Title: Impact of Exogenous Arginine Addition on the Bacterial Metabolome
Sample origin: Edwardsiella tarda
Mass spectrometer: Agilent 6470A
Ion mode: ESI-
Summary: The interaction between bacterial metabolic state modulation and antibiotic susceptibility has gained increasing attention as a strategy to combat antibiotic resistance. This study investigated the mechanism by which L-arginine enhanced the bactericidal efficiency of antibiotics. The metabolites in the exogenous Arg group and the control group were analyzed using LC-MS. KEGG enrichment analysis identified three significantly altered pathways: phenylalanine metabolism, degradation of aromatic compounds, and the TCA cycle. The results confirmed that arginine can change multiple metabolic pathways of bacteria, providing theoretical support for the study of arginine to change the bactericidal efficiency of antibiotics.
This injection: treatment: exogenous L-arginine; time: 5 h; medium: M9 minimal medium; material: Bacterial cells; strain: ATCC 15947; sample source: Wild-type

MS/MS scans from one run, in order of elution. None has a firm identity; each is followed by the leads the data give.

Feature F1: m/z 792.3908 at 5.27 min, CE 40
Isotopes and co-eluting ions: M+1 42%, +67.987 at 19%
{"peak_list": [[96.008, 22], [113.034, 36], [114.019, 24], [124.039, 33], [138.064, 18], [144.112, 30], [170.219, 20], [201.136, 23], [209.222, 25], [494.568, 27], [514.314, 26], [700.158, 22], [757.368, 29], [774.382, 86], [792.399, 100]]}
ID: Neutral losses: H2O to 774.382.

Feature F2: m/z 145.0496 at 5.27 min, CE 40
{"peak_list": [[61.916, 3], [79.920, 3], [80.995, 5], [81.034, 14, "C5H5O-"], [83.049, 100, "C5H7O-"], [94.993, 3], [100.932, 8], [100.983, 3], [101.060, 92, "C5H9O2-"], [102.063, 5], [104.995, 28], [106.876, 3], [115.919, 48], [125.003, 4], [127.039, 6, "C6H7O3-"], [145.049, 51, "C6H9O4- (precursor)"]]}
ID: The ion is C6H9O4-. A better scan would help confirm this. Confidence 0.97. The spectrum may be mixed.

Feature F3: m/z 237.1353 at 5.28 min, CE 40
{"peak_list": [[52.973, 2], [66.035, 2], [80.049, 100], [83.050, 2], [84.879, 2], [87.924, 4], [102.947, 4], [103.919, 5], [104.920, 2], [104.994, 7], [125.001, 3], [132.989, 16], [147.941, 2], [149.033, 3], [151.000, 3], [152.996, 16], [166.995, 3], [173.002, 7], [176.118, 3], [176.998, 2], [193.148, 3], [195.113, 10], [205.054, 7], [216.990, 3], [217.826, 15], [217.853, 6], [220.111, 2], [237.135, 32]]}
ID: Ranked ion formulas (unconfirmed): C11H17N4O2- (score 0.39, explains 27%). The spectrum may be mixed.

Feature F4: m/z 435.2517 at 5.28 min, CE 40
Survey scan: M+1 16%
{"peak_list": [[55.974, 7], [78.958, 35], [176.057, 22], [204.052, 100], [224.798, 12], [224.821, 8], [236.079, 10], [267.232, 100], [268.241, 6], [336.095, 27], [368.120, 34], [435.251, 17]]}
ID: Ion C21H40O7P-, likely [M-H]- of C21H41O7P; structure open. Much of the strong signal is not assigned to this ion.

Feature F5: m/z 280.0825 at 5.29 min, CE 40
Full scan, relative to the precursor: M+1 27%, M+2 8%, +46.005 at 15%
{"peak_list": [[98.024, 100, "C4H4NO2-"], [112.039, 10, "C5H6NO2-"], [119.049, 15, "C8H7O-"], [147.043, 9], [161.021, 6], [163.039, 25, "C9H7O3- (*C(Cc1ccc(O)cc1)C(=O)O)"], [180.066, 97, "C9H10NO3- (*NC(Cc1ccc(O)cc1)C(=O)O)"], [192.946, 6], [197.005, 6], [200.072, 21, "C12H10NO2-"], [218.082, 11, "C12H12NO3-"], [246.816, 5], [262.072, 77, "C13H12NO5-"]]}
ID: Likely O=C(O)CCC(=O)NC(Cc1ccc(O)cc1)C(=O)O (C13H15NO6, [M-H]-). Confidence 0.74.
Chance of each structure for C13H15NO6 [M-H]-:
  O=C(O)CCC(=O)NC(Cc1ccc(O)cc1)C(=O)O: 0.74
  not listed: 0.26

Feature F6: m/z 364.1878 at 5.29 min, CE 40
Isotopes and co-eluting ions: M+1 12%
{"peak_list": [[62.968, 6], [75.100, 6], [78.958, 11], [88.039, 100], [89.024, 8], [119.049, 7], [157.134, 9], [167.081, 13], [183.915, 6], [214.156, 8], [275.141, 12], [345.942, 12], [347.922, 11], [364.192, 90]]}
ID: Ranked ion formulas (unconfirmed): C18H26N3O5- (score 0.53, explains 62%). The first would be C18H27N3O5 as [M-H]-. Assuming C18H26N3O5-: main product ions: 214.156 C10H20N3O2-, 167.081 C8H11N2O2-, 157.134 C8H17N2O-, 119.049 C8H7O-, 89.024 C3H5O3-, 88.039 C3H6NO2-.

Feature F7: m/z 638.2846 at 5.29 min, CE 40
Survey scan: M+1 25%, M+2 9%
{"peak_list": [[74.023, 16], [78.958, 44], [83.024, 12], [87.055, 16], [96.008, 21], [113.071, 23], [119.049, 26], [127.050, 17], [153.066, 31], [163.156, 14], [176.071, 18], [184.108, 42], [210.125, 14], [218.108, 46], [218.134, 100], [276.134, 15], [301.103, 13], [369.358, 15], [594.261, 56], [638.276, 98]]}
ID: No confident match or formula.

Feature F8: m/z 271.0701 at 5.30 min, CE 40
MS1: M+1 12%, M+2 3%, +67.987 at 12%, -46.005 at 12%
{"peak_list": [[59.013, 3], [72.008, 8, "C2H2NO2-"], [74.023, 8, "C2H4NO2-"], [92.994, 5, "C3H2NaO2-"], [111.006, 3], [116.049, 29, "C8H6N-"], [116.927, 2], [116.995, 5], [130.065, 6, "C9H8N-"], [135.044, 3], [142.065, 8, "C10H8N-"], [142.991, 4], [147.005, 4, "C6H4NaO3-"], [159.091, 6, "C10H11N2-"], [162.998, 3], [166.992, 4], [167.011, 3], [181.897, 2], [183.913, 5], [186.054, 3], [186.999, 3], [187.020, 3], [201.152, 2], [203.033, 12], [203.082, 100, "C11H11N2O2-"], [204.084, 2], [206.987, 5], [218.863, 9], [218.890, 10], [225.064, 33, "C11H10N2NaO2-"], [271.070, 18, "C12H12N2NaO4- (precursor)"]]}
ID: Tentative composition C12H12N2NaO4-. This ion alone may not settle the call. Confidence 0.86.

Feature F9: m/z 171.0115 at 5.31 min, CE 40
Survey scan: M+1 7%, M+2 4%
{"peak_list": [[79.956, 13], [92.994, 3], [104.994, 3], [107.049, 11, "C7H7O-"], [120.989, 2], [127.075, 1], [142.991, 4], [151.000, 1], [171.012, 100, "C7H7O3S- (precursor)"]]}
ID: Tentatively p-Toluenesulfonic acid, Cc1ccc(S(=O)(=O)O)cc1 (C7H8O3S, [M-H]-). Likely class: Benzene and substituted derivatives. Confidence 0.68.
Chance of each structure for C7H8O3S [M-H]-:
  p-Toluenesulfonic acid, Cc1ccc(S(=O)(=O)O)cc1: 0.68
  2-Methylbenzenesulfonic acid, Cc1ccccc1S(=O)(=O)O: 0.15
  3-methylbenzenesulfonic acid, Cc1cccc(S(=O)(=O)O)c1: 0.07
  cyclohepta-1,3,6-triene-1-sulfonic acid, O=S(=O)(O)C1=CC=CCC=C1: 0.03
  not listed: 0.07

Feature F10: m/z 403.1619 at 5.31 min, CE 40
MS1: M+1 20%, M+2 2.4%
{"peak_list": [[70.028, 3], [78.958, 52], [80.962, 4], [82.028, 5], [84.008, 4], [88.039, 45, "C3H6NO2-"], [96.968, 6], [100.039, 4], [101.070, 7, "C4H9N2O-"], [102.910, 3], [112.039, 3, "C5H6NO2-"], [116.049, 16, "C8H6N-"], [124.039, 30, "C6H6NO2-"], [127.050, 4, "C5H7N2O2-"], [128.033, 5], [134.046, 13, "C4H8NO4-"], [141.066, 15, "C6H9N2O2-"], [145.060, 7, "C5H9N2O3-"], [146.044, 4], [152.994, 3], [153.065, 3, "C7H9N2O2-"], [167.045, 19, "C7H7N2O3-"], [185.056, 15, "C7H9N2O4-"], [210.789, 2], [212.103, 8, "C9H14N3O3-"], [256.092, 13, "C10H14N3O5-"], [267.233, 19], [270.123, 4, "C15H16N3O2-"], [314.113, 8, "C16H16N3O4-"], [382.205, 3], [385.151, 32, "C19H21N4O5-"], [403.161, 100, "C19H23N4O6- (precursor)"]]}
ID: The ion is C19H23N4O6-. Confidence 0.98.

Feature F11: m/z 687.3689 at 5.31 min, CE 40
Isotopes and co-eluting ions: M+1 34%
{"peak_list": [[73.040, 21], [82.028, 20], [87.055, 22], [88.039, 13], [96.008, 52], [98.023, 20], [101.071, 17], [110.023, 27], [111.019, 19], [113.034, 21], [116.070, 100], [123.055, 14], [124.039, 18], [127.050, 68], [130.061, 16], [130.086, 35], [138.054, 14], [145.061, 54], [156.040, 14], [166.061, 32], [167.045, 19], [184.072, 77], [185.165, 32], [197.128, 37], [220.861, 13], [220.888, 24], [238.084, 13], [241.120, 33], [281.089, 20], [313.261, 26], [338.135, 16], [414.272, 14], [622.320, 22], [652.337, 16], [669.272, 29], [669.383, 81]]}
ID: Unassigned.

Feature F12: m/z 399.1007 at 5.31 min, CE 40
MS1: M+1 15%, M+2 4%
{"peak_list": [[78.958, 100, "O3P-"], [96.968, 30, "H2O4P-"], [323.101, 1], [357.089, 17, "C11H22N2O7PS-"], [399.099, 58, "C13H24N2O8PS- (precursor)"]]}
ID: Tentatively S-acetylphosphopantotheine, CC(=O)SCCNC(=O)CCNC(=O)C(O)C(C)(C)COP(=O)(O)O or a related isomer (C13H25N2O8PS, [M-H]-). Confidence 0.51.
Chance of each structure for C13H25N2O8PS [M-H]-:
  S-acetylphosphopantotheine, CC(=O)SCCNC(=O)CCNC(=O)C(O)C(C)(C)COP(=O)(O)O: 0.38
  not listed: 0.62

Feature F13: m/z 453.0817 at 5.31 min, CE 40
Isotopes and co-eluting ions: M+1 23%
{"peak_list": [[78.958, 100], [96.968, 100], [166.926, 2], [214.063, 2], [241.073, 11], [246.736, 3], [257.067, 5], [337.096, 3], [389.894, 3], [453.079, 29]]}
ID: Reads as inorganic or metal-containing ion. Confidence 0.80.

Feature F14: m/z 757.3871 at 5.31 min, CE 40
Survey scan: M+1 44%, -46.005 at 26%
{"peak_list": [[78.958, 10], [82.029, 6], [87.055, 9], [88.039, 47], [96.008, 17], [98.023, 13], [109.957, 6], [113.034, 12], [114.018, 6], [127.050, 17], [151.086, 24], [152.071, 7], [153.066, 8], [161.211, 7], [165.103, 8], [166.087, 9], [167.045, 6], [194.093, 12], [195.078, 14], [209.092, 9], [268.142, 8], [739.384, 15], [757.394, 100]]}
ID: No confident match or formula.

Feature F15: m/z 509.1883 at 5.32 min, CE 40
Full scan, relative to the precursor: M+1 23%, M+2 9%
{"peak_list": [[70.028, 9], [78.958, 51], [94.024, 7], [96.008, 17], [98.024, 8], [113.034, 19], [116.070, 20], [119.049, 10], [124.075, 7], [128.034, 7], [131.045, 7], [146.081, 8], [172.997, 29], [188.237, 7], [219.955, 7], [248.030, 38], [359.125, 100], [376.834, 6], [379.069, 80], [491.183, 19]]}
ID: Reads as metal adduct ion. Confidence 0.52.
